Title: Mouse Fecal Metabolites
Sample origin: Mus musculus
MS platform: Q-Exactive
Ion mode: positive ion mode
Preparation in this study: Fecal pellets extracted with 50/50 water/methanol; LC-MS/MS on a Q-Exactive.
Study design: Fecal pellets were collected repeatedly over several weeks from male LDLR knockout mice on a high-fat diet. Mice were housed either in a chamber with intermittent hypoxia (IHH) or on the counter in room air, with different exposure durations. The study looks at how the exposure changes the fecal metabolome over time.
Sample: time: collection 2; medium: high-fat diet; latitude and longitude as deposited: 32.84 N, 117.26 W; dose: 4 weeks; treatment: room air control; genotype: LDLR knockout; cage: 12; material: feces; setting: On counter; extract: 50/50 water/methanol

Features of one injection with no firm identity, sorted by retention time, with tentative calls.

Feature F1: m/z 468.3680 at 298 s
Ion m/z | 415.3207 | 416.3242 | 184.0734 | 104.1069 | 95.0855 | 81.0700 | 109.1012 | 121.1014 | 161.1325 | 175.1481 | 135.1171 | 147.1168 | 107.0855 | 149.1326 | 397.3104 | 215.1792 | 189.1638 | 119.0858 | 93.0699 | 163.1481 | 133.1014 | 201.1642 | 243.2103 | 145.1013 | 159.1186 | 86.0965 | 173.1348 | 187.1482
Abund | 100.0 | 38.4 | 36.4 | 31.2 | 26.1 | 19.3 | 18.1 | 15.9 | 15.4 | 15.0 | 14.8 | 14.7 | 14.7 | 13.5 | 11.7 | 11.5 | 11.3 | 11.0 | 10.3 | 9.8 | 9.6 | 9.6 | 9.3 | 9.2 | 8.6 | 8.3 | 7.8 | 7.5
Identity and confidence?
Low-mass fragments fit 163.1481 C12H19+, 161.1325 C12H17+, 149.1326 C11H17+, 147.1168 C11H15+, 145.1013 C11H13+, 135.1171 C10H15+, 133.1014 C10H13+, 121.1014 C9H13+, 119.0858 C9H11+, 109.1012 C8H13+, 107.0855 C8H11+, 104.1069 C5H14NO+, 95.0855 C7H11+, 93.0699 C7H9+, 86.0965 C5H12N+, 81.0700 C6H9+. Often a marker: 104.1069 (choline); isomers are possible. Formula: undetermined. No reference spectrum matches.

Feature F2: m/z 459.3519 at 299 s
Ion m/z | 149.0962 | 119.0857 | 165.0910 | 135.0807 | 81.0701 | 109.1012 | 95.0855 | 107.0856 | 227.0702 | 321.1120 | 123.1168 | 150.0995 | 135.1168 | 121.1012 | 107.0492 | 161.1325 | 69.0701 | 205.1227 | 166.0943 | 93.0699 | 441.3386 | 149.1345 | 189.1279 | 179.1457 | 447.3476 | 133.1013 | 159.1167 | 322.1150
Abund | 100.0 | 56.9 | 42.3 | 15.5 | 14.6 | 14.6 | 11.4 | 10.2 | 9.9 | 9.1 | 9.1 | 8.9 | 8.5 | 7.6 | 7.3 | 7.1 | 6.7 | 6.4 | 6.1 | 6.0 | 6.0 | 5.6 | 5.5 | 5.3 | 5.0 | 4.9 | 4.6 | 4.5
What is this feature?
Low-mass fragments fit 161.1325 C12H17+, 135.1168 C10H15+, 123.1168 C9H15+, 121.1012 C9H13+, 119.0857 C9H11+, 109.1012 C8H13+, 107.0856 C8H11+, 95.0855 C7H11+, 93.0699 C7H9+, 81.0701 C6H9+, 69.0701 C5H9+. Formula candidates: C26H51O4S+ (89% of fragment height). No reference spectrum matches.

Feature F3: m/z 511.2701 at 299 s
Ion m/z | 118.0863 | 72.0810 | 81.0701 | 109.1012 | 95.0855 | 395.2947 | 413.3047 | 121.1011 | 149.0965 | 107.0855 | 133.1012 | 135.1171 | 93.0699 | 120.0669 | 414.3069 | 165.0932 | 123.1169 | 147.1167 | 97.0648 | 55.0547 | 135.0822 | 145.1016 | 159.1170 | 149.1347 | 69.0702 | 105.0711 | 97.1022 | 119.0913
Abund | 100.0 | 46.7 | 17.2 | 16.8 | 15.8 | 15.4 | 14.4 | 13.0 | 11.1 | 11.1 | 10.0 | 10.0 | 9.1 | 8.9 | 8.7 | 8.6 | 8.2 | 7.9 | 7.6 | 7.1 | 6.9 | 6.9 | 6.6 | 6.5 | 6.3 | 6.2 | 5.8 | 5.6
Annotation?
Best ion formula, uncertain: C27H43O7S+. A better scan would help confirm this. Much of the strong signal is not assigned to this ion.

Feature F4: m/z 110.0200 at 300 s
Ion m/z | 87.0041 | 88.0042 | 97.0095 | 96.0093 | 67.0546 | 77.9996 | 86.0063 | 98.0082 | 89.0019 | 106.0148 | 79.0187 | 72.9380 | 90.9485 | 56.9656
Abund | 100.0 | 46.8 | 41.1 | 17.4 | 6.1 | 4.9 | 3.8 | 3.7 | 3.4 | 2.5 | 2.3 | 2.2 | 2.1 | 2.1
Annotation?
Probably not a sample metabolite as such: magnesium adduct ion, MgC2H4N3O+. A better scan would help confirm this.

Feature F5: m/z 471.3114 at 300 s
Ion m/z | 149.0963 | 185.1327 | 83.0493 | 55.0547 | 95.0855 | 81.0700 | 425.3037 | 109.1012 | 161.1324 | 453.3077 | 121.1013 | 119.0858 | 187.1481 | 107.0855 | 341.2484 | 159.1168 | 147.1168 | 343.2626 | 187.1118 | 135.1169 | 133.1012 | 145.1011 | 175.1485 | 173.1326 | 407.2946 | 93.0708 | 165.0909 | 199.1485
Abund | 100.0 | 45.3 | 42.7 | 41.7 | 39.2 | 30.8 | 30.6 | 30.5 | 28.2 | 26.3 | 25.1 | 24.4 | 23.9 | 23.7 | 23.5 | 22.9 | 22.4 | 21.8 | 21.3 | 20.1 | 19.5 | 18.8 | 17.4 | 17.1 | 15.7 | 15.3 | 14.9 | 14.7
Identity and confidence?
C29H43O5+; most likely C29H42O5 as [M+H]+. No structure assigned. A better scan would help confirm this.
Peak formulas, by exact mass: 55.0547: C4H7+ | 81.0700: C6H9+ | 83.0493: C5H7O+ | 93.0708: C7H9+ | 95.0855: C7H11+ | 107.0855: C8H11+ | 109.1012: C8H13+ | 119.0858: C9H11+ | 121.1013: C9H13+ | 133.1012: C10H13+ | 135.1169: C10H15+ | 145.1011: C11H13+ | 147.1168: C11H15+ | 149.0963: C10H13O+ | 159.1168: C12H15+ | 161.1324: C12H17+ | 165.0909: C10H13O2+ | 173.1326: C13H17+ | 175.1485: C13H19+ | 185.1327: C14H17+ | 187.1118: C13H15O+ | 187.1481: C14H19+ | 199.1485: C15H19+ | 341.2484: C23H33O2+ | 343.2626: C23H35O2+ | 407.2946: C28H39O2+ | 425.3037: C28H41O3+

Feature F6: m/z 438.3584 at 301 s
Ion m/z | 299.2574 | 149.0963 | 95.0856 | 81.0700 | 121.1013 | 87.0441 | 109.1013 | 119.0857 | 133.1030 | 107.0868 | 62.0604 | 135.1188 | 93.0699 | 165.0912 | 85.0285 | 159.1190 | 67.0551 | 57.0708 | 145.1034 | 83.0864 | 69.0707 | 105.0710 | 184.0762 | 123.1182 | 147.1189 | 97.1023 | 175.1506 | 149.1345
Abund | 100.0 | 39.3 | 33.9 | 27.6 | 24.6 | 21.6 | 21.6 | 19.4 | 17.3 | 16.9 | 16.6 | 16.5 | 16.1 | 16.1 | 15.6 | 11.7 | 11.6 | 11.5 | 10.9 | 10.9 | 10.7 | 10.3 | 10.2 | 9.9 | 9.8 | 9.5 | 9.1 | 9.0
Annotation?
Best ion formula, uncertain: C26H48NO4+. A better scan would help confirm this.
Peak formulas, by exact mass: 57.0708: C4H9+ | 62.0604: C2H8NO+ | 67.0551: C5H7+ | 69.0707: C5H9+ | 81.0700: C6H9+ | 83.0864: C6H11+ | 85.0285: C4H5O2+ | 87.0441: C4H7O2+ | 93.0699: C7H9+ | 95.0856: C7H11+ | 97.1023: C7H13+ | 105.0710: C8H9+ | 109.1013: C8H13+ | 119.0857: C9H11+ | 121.1013: C9H13+ | 149.0963: C10H13O+ | 165.0912: C10H13O2+ | 299.2574: C18H35O3+

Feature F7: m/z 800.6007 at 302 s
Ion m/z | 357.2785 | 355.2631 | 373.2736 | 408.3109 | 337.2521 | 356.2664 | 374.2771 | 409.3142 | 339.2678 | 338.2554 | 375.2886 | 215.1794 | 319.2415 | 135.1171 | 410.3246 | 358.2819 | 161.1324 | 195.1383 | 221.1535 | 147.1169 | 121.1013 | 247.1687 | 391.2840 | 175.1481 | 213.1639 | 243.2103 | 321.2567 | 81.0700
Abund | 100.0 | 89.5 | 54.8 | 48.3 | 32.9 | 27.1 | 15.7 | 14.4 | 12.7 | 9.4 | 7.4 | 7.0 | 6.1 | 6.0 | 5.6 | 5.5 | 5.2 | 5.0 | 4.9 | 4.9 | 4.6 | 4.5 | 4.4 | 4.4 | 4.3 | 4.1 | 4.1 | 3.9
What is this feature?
Best ion formula, uncertain: C48H82NO8+. Another ion of the same compound would help confirm this.
Peak formulas, by exact mass: 121.1013: C9H13+ | 135.1171: C10H15+ | 147.1169: C11H15+ | 161.1324: C12H17+ | 175.1481: C13H19+ | 195.1383: C12H19O2+ | 213.1639: C16H21+ | 215.1794: C16H23+ | 221.1535: C14H21O2+ | 243.2103: C18H27+ | 247.1687: C16H23O2+ | 319.2415: C24H31+ | 321.2567: C24H33+ | 337.2521: C24H33O+ | 339.2678: C24H35O+ | 355.2631: C24H35O2+ | 357.2785: C24H37O2+ | 373.2736: C24H37O3+ | 375.2886: C24H39O3+ | 391.2840: C24H39O4+ | 408.3109: C24H42NO4+ | 410.3246: C24H44NO4+

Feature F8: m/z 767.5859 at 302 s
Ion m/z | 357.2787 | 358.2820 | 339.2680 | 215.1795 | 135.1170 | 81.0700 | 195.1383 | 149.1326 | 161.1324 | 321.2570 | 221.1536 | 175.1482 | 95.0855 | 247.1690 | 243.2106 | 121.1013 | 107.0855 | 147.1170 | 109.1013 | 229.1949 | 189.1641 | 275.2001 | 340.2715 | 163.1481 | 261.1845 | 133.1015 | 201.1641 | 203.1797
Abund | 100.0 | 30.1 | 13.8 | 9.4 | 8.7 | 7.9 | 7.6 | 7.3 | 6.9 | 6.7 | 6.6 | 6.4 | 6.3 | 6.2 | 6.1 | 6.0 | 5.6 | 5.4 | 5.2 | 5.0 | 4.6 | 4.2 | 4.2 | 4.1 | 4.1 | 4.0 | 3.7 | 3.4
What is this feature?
Best ion formula, uncertain: C48H79O7+. Another ion of the same compound would help confirm this.
Peak formulas, by exact mass: 81.0700: C6H9+ | 95.0855: C7H11+ | 107.0855: C8H11+ | 109.1013: C8H13+ | 121.1013: C9H13+ | 133.1015: C10H13+ | 135.1170: C10H15+ | 147.1170: C11H15+ | 149.1326: C11H17+ | 161.1324: C12H17+ | 163.1481: C12H19+ | 175.1482: C13H19+ | 189.1641: C14H21+ | 195.1383: C12H19O2+ | 215.1795: C16H23+ | 221.1536: C14H21O2+ | 229.1949: C17H25+ | 243.2106: C18H27+ | 247.1690: C16H23O2+ | 261.1845: C17H25O2+ | 275.2001: C18H27O2+ | 321.2570: C24H33+ | 339.2680: C24H35O+ | 357.2787: C24H37O2+
